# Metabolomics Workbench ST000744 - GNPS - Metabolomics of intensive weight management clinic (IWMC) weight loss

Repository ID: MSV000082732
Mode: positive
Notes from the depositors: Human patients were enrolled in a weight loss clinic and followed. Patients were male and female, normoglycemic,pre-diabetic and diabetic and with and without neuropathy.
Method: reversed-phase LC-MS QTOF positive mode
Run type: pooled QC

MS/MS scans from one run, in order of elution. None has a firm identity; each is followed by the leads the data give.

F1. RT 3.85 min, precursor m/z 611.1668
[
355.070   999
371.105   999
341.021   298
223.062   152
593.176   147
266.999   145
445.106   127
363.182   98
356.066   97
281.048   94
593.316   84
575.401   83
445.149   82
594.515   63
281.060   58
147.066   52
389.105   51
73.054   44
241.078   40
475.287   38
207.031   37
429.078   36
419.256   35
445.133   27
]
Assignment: Reads as siloxane background ion. (p = 0.95)

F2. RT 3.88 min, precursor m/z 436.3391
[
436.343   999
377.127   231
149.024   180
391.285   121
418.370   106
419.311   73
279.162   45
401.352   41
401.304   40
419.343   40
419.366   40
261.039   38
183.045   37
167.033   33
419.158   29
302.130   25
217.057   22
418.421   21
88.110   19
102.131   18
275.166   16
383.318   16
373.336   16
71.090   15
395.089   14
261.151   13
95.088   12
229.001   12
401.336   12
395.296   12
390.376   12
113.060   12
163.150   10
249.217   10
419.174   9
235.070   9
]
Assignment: Losses from the precursor: NH3 to 419.311, H2O + NH3 to 401.304. Formula: undetermined. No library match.

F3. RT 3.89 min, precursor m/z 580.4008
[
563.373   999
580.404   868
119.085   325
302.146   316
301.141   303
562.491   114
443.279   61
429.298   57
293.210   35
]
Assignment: Losses from the precursor: NH3 to 563.373. By mass alone: 119.085 C9H11+. Formula: undetermined. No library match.

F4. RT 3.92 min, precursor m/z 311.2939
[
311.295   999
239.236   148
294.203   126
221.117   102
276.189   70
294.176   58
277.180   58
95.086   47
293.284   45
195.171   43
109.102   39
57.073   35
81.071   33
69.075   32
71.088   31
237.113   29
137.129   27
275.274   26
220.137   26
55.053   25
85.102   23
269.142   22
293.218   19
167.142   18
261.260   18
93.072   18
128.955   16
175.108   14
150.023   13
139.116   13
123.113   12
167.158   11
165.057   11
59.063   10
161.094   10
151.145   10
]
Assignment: Ion formula C20H39O2+; adduct and structure open. A better scan would help confirm this.

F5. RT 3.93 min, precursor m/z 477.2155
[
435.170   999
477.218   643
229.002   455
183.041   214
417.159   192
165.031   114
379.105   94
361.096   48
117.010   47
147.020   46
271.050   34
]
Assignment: Ion formula probably C22H39O7P2+. Class: Benzene and substituted derivatives. (p = 0.74).
Peak assignments: 147.020: C5H8O3P+; 165.031: C5H10O4P+; 229.002: C5H11O6P2+; 361.096: C15H23O6P2+; 379.105: C15H25O7P2+ (C7H14 lost); 417.159: C19H31O6P2+ (C3H8O lost); 435.170: C19H33O7P2+ (C3H6 lost); 477.218: precursor

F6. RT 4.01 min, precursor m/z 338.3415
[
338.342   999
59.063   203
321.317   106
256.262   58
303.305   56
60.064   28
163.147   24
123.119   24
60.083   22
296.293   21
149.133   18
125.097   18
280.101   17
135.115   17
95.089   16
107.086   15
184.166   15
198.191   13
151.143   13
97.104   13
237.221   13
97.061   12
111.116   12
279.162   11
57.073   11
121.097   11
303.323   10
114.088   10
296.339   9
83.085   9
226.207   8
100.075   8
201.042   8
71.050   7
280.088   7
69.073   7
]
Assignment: Ion formula C22H44NO+; adduct and structure open.

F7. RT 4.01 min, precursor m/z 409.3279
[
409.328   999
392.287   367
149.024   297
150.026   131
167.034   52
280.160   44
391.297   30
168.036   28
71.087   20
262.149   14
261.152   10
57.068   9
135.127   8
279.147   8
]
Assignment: Ion formula C23H46NaO4+; adduct and structure open. Another ion of the same compound would help confirm this.

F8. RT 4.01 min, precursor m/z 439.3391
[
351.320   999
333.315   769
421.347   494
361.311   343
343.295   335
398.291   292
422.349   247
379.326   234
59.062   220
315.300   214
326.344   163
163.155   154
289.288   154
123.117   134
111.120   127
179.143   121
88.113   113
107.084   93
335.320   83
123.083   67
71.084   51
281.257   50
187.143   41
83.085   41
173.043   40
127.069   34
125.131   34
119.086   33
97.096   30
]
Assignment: By mass alone: 163.155 C6H19N4O+, 123.117 C9H15+, 88.113 C5H14N+. Formula: undetermined. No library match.

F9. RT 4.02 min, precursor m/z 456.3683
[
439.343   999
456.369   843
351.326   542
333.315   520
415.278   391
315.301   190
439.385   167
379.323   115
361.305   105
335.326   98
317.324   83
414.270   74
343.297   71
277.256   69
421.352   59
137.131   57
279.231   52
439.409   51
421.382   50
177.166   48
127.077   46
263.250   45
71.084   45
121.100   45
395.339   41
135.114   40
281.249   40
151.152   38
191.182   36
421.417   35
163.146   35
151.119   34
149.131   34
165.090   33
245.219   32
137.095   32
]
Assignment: Likely formula C26H46O5 ([M+NH4]+, ion C26H50NO5+). A better scan would help confirm this. (p = 0.91).
Structure candidates for C26H46O5 [M+NH4]+, most likely first: CCCCCCCCCCCCCCCCCC=C1CC(CO)(COC(C)=O)OC1=O: 41%; not listed: 59%
Peak assignments: 121.100: C9H13+; 137.131: C10H17+; 279.231: C18H31O2+; 333.315: C23H41O+; 343.297: C24H39O+; 351.326: C23H43O2+; 379.323: C24H43O3+ (C2H7NO2 lost); 439.343: C26H47O5+ (NH3 lost); 456.369: precursor

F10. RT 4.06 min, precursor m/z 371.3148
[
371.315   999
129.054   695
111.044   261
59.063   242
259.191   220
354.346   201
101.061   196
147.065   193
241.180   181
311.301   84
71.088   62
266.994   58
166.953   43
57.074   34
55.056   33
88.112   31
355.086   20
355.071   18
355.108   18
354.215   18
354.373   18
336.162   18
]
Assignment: Likely formula C22H42O4 ([M+H]+, ion C22H43O4+). Class: Fatty Acyls. A better scan would help confirm this. (p = 0.88).
Structure candidates for C22H42O4 [M+H]+, most likely first: Di(2-ethylhexyl) adipate, CCCCC(CC)COC(=O)CCCCC(=O)OCC(CC)CCCC: 30%; Dioctyl adipate, CCCCCCCCOC(=O)CCCCC(=O)OCCCCCCCC: 19%; not listed: 51%
Peak assignments: 111.044: C6H7O2+; 129.054: C6H9O3+; 147.065: C6H11O4+; 241.180: C14H25O3+; 259.191: C14H27O4+; 371.315: precursor

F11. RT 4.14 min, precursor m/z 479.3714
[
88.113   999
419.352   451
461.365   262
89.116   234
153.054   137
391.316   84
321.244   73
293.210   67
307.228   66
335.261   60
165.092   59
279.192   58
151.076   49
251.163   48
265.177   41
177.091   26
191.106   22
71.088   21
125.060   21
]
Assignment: Losses from the precursor: C2H4O2 to 419.352. By mass alone: 88.113 C5H14N+. Formula: undetermined. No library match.

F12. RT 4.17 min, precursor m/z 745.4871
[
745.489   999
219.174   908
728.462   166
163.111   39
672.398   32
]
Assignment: [M+NH4]+ of C44H61N3O6; best candidate, uncertain: CC(C)(C)c1cc(Cn2c(=O)n(Cc3cc(C(C)(C)C)c(O)c(C(C)(C)C)c3)c(=O)n(Cc3cc(C(C)(C)C)c(O)c(C(C)(C)C)c3)c2=O)ccc1O. Class: Benzene and substituted derivatives. (p = 0.67).
Structure candidates for C44H61N3O6 [M+NH4]+, most likely first: CC(C)(C)c1cc(Cn2c(=O)n(Cc3cc(C(C)(C)C)c(O)c(C(C)(C)C)c3)c(=O)n(Cc3cc(C(C)(C)C)c(O)c(C(C)(C)C)c3)c2=O)ccc1O: 67%; not listed: 33%
Peak assignments: 163.111: C11H15O+; 219.174: C15H23O+; 728.462: C44H62N3O6+ (NH3 lost); 745.489: precursor

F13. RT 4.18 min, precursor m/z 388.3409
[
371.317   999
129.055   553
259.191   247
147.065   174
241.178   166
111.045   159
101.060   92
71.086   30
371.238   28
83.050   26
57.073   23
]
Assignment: Likely Di(2-ethylhexyl) adipate, CCCCC(CC)COC(=O)CCCCC(=O)OCC(CC)CCCC (C22H42O4, [M+NH4]+). Class: Fatty Acyls. (p = 0.85).
Structure candidates for C22H42O4 [M+NH4]+, most likely first: Di(2-ethylhexyl) adipate, CCCCC(CC)COC(=O)CCCCC(=O)OCC(CC)CCCC: 85%; Dioctyl adipate, CCCCCCCCOC(=O)CCCCC(=O)OCCCCCCCC: 7%; not listed: 8%
Peak assignments: 101.060: C5H9O2+; 111.045: C6H7O2+; 129.055: C6H9O3+; 147.065: C6H11O4+; 259.191: C14H27O4+ from *OC(=O)CCCCC(=O)OCC(CC)CCCC; 371.317: C22H43O4+ (NH3 lost)

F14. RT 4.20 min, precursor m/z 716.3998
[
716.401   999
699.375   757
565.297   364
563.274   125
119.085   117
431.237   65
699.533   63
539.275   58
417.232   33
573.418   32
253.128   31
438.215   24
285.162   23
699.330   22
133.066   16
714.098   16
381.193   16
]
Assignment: Losses from the precursor: NH3 to 699.375. By mass alone: 119.085 C9H11+. Tentative formulas, best first: C31H62N3O13S+, score 0.08. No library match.

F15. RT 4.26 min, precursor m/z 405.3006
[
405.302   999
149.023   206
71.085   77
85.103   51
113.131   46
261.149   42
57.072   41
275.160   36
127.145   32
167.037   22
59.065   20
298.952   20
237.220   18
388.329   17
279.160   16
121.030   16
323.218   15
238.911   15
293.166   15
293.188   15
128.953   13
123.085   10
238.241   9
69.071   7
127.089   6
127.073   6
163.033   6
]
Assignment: Ion formula probably C25H41O4+. A better scan would help confirm this. (p = 0.88).
Structure candidates for C25H40O4 [M+H]+, most likely first: CC(C)CCCCCCOC(=O)c1ccccc1C(=O)OCCCCCC(C)C: 11%; 2-O-(6-methylheptyl) 1-O-nonyl benzene-1,2-dicarboxylate, CCCCCCCCCOC(=O)c1ccccc1C(=O)OCCCCCC(C)C: 4%; CCCCC(CC)COC(=O)c1ccccc1C(=O)OCCCCCCC(C)C: 3%; not listed: 82%
Peak assignments: 71.085: C5H11+; 149.023: C8H5O3+; 237.220: C16H29O+; 261.149: C16H21O3+; 279.160: C16H23O4+; 405.302: precursor

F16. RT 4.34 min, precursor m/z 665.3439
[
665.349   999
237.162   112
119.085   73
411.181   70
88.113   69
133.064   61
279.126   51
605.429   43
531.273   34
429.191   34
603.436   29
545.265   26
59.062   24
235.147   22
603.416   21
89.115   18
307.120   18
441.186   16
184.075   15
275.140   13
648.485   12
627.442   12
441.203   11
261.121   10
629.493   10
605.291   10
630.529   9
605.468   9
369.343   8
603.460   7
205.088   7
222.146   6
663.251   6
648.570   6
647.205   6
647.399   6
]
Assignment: By mass alone: 119.085 C9H11+, 88.113 C5H14N+. Formula: undetermined. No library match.
